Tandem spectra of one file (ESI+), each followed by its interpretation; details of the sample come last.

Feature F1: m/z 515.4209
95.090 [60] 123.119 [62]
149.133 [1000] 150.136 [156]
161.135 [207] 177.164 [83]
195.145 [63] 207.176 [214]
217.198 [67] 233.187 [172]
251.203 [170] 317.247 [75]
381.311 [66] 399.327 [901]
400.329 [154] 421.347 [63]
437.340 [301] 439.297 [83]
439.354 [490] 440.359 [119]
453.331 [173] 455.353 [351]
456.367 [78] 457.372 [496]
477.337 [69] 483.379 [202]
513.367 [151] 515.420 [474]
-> Ion formula probably C32H55N2O3+. Estimated probability 0.51. RT 550 s.
Peaks:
- 515.420 C32H55N2O3+ precursor
- 457.372 C30H49O3+
- 455.353 C30H47O3+
- 439.354 C30H47O2+
- 437.340 C30H45O2+
- 421.347 C30H45O+
- 399.327 C27H43O2+
- 317.247 C21H33O2+
- 207.176 C14H23O+

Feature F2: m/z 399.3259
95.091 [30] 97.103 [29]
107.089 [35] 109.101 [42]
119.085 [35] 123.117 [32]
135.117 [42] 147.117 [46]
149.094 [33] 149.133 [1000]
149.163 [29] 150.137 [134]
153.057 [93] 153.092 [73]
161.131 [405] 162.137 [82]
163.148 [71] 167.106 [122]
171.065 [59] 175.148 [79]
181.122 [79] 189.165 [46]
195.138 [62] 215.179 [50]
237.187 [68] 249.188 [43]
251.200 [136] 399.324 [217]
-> C27H43O2+; most likely C27H42O2 as [M+H]+. No structure assigned. This scan alone may not settle the call. Estimated probability 0.76. RT 549 s.
Peaks:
- 251.200 C16H27O2+
- 237.187 C15H25O2+
- 215.179 C16H23+
- 195.138 C12H19O2+
- 181.122 C11H17O2+
- 175.148 C13H19+
- 167.106 C10H15O2+
- 161.131 C12H17+
- 153.092 C9H13O2+
- 147.117 C11H15+
- 109.101 C8H13+

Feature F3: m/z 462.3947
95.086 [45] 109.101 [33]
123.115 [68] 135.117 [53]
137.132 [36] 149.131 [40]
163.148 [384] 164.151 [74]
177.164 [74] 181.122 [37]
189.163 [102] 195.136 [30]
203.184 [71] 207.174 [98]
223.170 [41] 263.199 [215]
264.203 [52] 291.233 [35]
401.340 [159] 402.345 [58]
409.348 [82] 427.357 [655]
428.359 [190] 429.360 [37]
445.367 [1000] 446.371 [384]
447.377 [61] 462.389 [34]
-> Composition C29H52NO3+; not identified further. This scan alone may not settle the call. Estimated probability 0.96. RT 526 s.
Peaks:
- 462.389 C29H52NO3+ precursor
- 445.367 C29H49O3+
- 427.357 C29H47O2+
- 409.348 C29H45O+
- 401.340 C27H45O2+
- 263.199 C17H27O2+
- 223.170 C14H23O2+
- 207.174 C14H23O+
- 95.086 C7H11+

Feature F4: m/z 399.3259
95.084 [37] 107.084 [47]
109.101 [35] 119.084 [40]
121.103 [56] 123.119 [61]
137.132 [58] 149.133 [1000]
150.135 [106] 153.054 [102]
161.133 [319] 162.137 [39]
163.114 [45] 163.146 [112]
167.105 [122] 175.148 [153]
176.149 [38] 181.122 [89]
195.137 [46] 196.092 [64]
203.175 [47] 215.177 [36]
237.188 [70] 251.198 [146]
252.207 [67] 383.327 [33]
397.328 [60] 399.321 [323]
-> C27H43O2+; most likely C27H42O2 as [M+H]+. No structure assigned. This scan alone may not settle the call. Estimated probability 0.79. RT 548 s.
Peaks:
- 399.321 C27H43O2+ precursor
- 251.198 C16H27O2+
- 195.137 C12H19O2+
- 181.122 C11H17O2+
- 175.148 C13H19+
- 167.105 C10H15O2+
- 161.133 C12H17+
- 119.084 C9H11+
- 107.084 C8H11+

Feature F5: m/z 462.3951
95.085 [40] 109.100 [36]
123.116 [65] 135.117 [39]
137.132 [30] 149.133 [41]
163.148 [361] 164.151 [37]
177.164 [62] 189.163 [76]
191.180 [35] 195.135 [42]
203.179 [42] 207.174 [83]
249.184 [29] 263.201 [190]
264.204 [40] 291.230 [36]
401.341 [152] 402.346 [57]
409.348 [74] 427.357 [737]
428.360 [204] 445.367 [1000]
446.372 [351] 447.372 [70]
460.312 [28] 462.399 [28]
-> C29H52NO3+; most likely C29H48O3 as [M+NH4]+. No structure assigned. This scan alone may not settle the call. Estimated probability 0.83. RT 527 s.
Peaks:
- 462.399 C29H52NO3+ precursor
- 445.367 C29H49O3+
- 427.357 C29H47O2+
- 409.348 C29H45O+
- 401.341 C27H45O2+
- 263.201 C17H27O2+
- 207.174 C14H23O+

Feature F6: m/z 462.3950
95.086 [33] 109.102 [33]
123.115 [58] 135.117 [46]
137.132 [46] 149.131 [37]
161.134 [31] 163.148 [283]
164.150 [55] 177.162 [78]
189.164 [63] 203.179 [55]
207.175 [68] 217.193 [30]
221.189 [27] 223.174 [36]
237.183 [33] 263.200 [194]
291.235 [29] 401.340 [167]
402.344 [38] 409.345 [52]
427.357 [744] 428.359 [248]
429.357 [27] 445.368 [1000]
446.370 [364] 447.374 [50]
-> Composition C29H52NO3+; not identified further. This scan alone may not settle the call. Estimated probability 0.98. RT 529 s.
Peaks:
- 445.368 C29H49O3+
- 427.357 C29H47O2+
- 409.345 C29H45O+
- 401.340 C27H45O2+
- 263.200 C17H27O2+
- 207.175 C14H23O+

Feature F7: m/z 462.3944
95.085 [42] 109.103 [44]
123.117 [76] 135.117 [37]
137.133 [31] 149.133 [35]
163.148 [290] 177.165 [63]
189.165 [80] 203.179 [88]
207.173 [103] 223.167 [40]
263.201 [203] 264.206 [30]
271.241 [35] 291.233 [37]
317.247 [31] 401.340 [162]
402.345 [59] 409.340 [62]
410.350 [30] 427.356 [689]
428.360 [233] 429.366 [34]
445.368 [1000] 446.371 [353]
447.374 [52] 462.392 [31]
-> Composition C29H52NO3+; not identified further. This scan alone may not settle the call. Estimated probability 0.97. RT 528 s.
Peaks:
- 462.392 C29H52NO3+ precursor
- 445.368 C29H49O3+
- 427.356 C29H47O2+
- 401.340 C27H45O2+
- 263.201 C17H27O2+
- 223.167 C14H23O2+
- 207.173 C14H23O+
- 95.085 C7H11+

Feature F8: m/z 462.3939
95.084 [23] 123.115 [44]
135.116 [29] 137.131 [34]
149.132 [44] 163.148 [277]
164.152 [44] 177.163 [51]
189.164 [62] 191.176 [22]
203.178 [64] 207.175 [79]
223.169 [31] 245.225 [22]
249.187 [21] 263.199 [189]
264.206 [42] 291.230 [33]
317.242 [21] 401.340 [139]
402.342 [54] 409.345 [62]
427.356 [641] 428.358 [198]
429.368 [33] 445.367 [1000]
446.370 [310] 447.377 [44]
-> Composition C29H52NO3+; not identified further. This scan alone may not settle the call. Estimated probability 0.98. RT 529 s.
Peaks:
- 445.367 C29H49O3+
- 427.356 C29H47O2+
- 409.345 C29H45O+
- 401.340 C27H45O2+
- 263.199 C17H27O2+
- 207.175 C14H23O+

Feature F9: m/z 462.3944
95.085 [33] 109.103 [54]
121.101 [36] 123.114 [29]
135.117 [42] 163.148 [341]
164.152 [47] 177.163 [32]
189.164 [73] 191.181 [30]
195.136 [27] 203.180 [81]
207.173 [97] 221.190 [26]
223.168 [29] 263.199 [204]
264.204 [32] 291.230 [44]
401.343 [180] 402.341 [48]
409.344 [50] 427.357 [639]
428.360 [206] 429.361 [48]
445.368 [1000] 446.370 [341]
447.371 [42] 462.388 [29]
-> Composition C29H52NO3+; not identified further. This scan alone may not settle the call. Estimated probability 0.98. RT 527 s.
Peaks:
- 462.388 C29H52NO3+ precursor
- 445.368 C29H49O3+
- 427.357 C29H47O2+
- 409.344 C29H45O+
- 402.341 C26H44NO2+
- 401.343 C27H45O2+
- 291.230 C19H31O2+
- 263.199 C17H27O2+
- 207.173 C14H23O+
- 109.103 C8H13+

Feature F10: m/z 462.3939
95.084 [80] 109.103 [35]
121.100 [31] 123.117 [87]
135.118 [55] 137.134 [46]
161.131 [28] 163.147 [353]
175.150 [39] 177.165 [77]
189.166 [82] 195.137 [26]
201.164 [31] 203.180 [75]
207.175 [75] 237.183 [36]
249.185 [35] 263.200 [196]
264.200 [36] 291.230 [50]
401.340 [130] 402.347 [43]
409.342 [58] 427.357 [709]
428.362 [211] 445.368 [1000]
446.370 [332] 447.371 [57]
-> Composition C29H52NO3+; not identified further. This scan alone may not settle the call. Estimated probability 0.98. RT 523 s.
Peaks:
- 445.368 C29H49O3+
- 427.357 C29H47O2+
- 409.342 C29H45O+
- 401.340 C27H45O2+
- 291.230 C19H31O2+
- 263.200 C17H27O2+
- 207.175 C14H23O+
- 95.084 C7H11+

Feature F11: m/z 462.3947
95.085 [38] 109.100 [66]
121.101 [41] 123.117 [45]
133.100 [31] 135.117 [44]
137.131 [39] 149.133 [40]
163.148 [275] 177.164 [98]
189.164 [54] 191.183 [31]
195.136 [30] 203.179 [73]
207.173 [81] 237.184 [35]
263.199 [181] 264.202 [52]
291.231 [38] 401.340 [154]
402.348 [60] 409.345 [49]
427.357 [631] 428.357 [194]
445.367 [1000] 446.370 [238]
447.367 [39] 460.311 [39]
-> C29H52NO3+; most likely C29H48O3 as [M+NH4]+. No structure assigned. This scan alone may not settle the call. Estimated probability 0.79. RT 524 s.
Peaks:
- 445.367 C29H49O3+
- 427.357 C29H47O2+
- 409.345 C29H45O+
- 401.340 C27H45O2+
- 263.199 C17H27O2+
- 207.173 C14H23O+
- 109.100 C8H13+

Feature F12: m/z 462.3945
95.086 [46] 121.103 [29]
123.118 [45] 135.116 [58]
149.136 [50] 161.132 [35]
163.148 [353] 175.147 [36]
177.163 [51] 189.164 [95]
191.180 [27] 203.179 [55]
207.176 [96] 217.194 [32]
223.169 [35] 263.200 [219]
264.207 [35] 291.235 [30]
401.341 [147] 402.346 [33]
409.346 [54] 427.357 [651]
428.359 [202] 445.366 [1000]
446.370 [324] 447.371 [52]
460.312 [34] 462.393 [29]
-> Composition C29H52NO3+; not identified further. This scan alone may not settle the call. Estimated probability 0.96. RT 525 s.
Peaks:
- 462.393 C29H52NO3+ precursor
- 445.366 C29H49O3+
- 427.357 C29H47O2+
- 409.346 C29H45O+
- 401.341 C27H45O2+
- 263.200 C17H27O2+
- 207.176 C14H23O+
- 95.086 C7H11+

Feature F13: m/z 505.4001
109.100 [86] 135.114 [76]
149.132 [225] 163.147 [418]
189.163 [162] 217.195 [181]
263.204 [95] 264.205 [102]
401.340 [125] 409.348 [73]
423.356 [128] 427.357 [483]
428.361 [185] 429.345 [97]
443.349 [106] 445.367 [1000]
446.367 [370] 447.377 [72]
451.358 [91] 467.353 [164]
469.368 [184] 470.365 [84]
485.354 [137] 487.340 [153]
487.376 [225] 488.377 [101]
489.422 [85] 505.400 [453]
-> Ion formula probably C30H53N2O4+. Estimated probability 0.59. RT 526 s.
Peaks:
- 505.400 C30H53N2O4+ precursor
- 470.365 C30H48NO3+
- 446.367 C28H48NO3+
- 445.367 C29H49O3+
- 443.349 C29H47O3+
- 429.345 C27H45N2O2+
- 423.356 C25H47N2O3+
- 409.348 C29H45O+
- 217.195 C16H25+
- 109.100 C8H13+

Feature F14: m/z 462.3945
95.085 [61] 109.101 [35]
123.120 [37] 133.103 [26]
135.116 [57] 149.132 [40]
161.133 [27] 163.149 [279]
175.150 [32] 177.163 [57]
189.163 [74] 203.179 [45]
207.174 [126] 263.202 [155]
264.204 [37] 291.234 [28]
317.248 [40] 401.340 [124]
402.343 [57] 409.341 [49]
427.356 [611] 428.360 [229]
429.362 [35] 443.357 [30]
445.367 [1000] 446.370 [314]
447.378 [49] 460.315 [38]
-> C29H52NO3+; most likely C29H48O3 as [M+NH4]+. No structure assigned. This scan alone may not settle the call. Estimated probability 0.79. RT 522 s.
Peaks:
- 445.367 C29H49O3+
- 427.356 C29H47O2+
- 409.341 C29H45O+
- 401.340 C27H45O2+
- 263.202 C17H27O2+
- 207.174 C14H23O+
- 95.085 C7H11+

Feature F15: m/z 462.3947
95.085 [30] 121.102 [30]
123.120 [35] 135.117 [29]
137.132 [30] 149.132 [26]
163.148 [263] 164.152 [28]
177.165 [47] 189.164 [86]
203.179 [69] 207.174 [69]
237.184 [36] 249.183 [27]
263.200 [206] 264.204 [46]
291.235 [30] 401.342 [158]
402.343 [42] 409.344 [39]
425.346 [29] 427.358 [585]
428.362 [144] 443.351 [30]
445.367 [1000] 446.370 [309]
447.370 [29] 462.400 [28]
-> Composition C29H52NO3+; not identified further. This scan alone may not settle the call. Estimated probability 0.98. RT 530 s.
Peaks:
- 445.367 C29H49O3+
- 427.358 C29H47O2+
- 401.342 C27H45O2+
- 263.200 C17H27O2+
- 207.174 C14H23O+

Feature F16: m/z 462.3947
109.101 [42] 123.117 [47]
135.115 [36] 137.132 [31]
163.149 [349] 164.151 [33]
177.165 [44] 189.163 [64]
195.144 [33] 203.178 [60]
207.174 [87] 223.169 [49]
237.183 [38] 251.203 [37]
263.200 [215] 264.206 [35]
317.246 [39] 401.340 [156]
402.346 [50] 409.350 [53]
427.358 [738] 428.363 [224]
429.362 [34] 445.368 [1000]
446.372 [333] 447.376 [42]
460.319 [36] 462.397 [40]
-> Composition C29H52NO3+; not identified further. This scan alone may not settle the call. Estimated probability 0.96. RT 524 s.
Peaks:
- 462.397 C29H52NO3+ precursor
- 445.368 C29H49O3+
- 427.358 C29H47O2+
- 409.350 C29H45O+
- 401.340 C27H45O2+
- 263.200 C17H27O2+
- 223.169 C14H23O2+
- 207.174 C14H23O+
- 109.101 C8H13+

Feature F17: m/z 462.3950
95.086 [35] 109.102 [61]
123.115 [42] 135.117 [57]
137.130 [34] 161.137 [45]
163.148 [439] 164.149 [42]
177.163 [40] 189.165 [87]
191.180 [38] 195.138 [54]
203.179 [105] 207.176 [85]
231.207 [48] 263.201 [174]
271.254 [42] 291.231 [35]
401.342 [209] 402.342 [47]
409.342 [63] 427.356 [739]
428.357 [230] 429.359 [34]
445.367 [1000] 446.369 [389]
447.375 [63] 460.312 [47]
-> C29H52NO3+; most likely C29H48O3 as [M+NH4]+. No structure assigned. This scan alone may not settle the call. Estimated probability 0.70. RT 521 s.
Peaks:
- 445.367 C29H49O3+
- 427.356 C29H47O2+
- 409.342 C29H45O+
- 401.342 C27H45O2+
- 263.201 C17H27O2+
- 207.176 C14H23O+
- 195.138 C12H19O2+
- 109.102 C8H13+

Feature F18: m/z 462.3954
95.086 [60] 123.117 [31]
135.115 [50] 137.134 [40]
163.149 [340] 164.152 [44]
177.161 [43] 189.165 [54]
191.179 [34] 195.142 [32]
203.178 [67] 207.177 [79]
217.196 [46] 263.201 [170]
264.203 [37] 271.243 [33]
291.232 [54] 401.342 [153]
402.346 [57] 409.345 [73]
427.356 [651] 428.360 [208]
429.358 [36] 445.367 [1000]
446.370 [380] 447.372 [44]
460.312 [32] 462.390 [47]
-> C29H52NO3+; most likely C29H48O3 as [M+NH4]+. No structure assigned. This scan alone may not settle the call. Estimated probability 0.83. RT 523 s.
Peaks:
- 462.390 C29H52NO3+ precursor
- 445.367 C29H49O3+
- 427.356 C29H47O2+
- 409.345 C29H45O+
- 401.342 C27H45O2+
- 291.232 C19H31O2+
- 263.201 C17H27O2+
- 217.196 C16H25+
- 95.086 C7H11+

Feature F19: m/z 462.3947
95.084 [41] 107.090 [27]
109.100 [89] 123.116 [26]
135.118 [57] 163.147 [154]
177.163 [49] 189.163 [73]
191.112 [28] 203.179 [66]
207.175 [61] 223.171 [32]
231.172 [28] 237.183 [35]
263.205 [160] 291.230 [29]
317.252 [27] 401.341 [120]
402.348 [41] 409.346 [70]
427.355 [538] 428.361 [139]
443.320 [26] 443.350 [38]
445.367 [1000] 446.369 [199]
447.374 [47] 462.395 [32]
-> C29H52NO3+; most likely C29H48O3 as [M+NH4]+. No structure assigned. This scan alone may not settle the call. Estimated probability 0.84. RT 531 s.
Peaks:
- 462.395 C29H52NO3+ precursor
- 445.367 C29H49O3+
- 427.355 C29H47O2+
- 409.346 C29H45O+
- 401.341 C27H45O2+
- 207.175 C14H23O+
- 109.100 C8H13+
- 95.084 C7H11+

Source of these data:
Organism: Euphorbia platyclada
MS platform: Maxis II q-TOF
Study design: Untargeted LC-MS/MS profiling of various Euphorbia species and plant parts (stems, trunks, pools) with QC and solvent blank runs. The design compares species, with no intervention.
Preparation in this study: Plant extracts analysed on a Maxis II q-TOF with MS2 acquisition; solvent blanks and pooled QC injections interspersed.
Run details: material: stem
Project: Various plant parts
